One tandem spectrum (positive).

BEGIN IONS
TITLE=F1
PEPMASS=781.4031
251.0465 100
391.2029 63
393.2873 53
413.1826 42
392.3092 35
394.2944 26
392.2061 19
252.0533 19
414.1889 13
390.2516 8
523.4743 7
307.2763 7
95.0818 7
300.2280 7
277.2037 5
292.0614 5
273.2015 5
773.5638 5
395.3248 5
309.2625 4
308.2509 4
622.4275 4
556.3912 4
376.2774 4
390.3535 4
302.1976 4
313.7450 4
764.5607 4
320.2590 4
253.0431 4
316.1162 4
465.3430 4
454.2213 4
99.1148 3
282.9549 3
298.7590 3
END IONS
Ion formula probably C44H63O8P2+. Another ion of the same compound would help confirm this. Confidence 0.66. Elutes at 1775 s.
Peaks:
273.2015: C15H29O4+

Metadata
Organism: Bacteria (unidentified marine isolate)
Mass spectrometer: micrOTOF-Q II
Preparation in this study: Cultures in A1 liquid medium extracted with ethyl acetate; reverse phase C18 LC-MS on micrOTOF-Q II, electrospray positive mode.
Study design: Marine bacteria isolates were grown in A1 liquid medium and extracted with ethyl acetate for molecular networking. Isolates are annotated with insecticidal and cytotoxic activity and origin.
Medium: A1 liquid medium
Material: bacterial culture extract
Insecticidal activity class: C
Method: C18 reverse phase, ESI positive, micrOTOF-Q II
Extract: ethyl acetate
Data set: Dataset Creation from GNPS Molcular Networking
